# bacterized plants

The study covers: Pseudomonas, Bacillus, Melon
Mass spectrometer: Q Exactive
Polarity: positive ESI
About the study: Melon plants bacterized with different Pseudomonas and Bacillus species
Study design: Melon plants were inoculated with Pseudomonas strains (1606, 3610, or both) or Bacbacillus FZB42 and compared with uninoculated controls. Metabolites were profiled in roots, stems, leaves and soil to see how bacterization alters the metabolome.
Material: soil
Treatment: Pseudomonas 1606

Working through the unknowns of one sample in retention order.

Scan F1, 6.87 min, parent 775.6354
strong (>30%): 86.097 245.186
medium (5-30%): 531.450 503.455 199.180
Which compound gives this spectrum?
Ion C45H83N4O6+, likely [M+H]+ of C45H82N4O6; structure open.
Peak formulas, by exact mass: 86.097 C5H12N+; 199.180 C11H23N2O+; 245.186 C12H25N2O3+

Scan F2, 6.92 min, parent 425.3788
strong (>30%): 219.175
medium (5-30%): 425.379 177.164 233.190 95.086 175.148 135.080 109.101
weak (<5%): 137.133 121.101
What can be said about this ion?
Ion C30H49O+, likely [M+H]+ of C30H48O; structure open. Class: Prenol lipids.
Peak formulas, by exact mass: 95.086 C7H11+; 109.101 C8H13+; 121.101 C9H13+; 135.080 C9H11O+; 137.133 C10H17+; 175.148 C13H19+; 177.164 C13H21+; 219.175 C15H23O+; 233.190 C16H25O+; 425.379 C30H49O+ (precursor)
Structure candidates for C30H48O [M+H]+, most likely first: 0.24 Olean-12-en-11-one, CC1(C)CCC2(C)CCC3(C)C(=CC(=O)C4C5(C)CCCC(C)(C)C5CCC43C)C2C1; 0.11 CC1CCC2(C)CCC3(C)C(=CC(=O)C4C5(C)CCCC(C)(C)C5CCC43C)C2C1C; 0.06 CC(C)C1=C2CCC3(C)C(CCC4C5(C)CCCC(C)(C)C5CCC43C)C2(C)CC1=O; 0.04 CC1CCC2(C)CCC3(C)C(=CC(=O)C4C5(C)CCC(C)C(C)C5CCC43C)C2C1C; 0.55 something else

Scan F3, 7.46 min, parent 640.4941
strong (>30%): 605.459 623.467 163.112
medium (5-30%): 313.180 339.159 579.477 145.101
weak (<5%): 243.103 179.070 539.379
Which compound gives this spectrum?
Tentative composition C40H66NO5+.
Peak formulas, by exact mass: 145.101 C11H13+; 163.112 C11H15O+; 179.070 C10H11O3+; 243.103 C15H15O3+; 313.180 C20H25O3+; 339.159 C21H23O4+; 579.477 C39H63O3+ (loss of CH3NO2); 605.459 C40H61O4+ (loss of H2O + NH3); 623.467 C40H63O5+ (loss of NH3)

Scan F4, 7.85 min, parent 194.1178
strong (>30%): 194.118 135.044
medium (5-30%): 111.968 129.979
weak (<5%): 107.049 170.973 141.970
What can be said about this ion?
Composition C11H16NO2+; not identified further. A better scan would help confirm this.
Peak formulas, by exact mass: 107.049 C7H7O+ (loss of C4H9NO); 135.044 C8H7O2+ (loss of C3H9N); 194.118 C11H16NO2+ (precursor)
Structure candidates for C11H16NO2 [M]+, most likely first: 0.33 (4-carboxyphenyl)methyl-trimethylazanium, C[N+](C)(C)Cc1ccc(C(=O)O)cc1; 0.67 something else
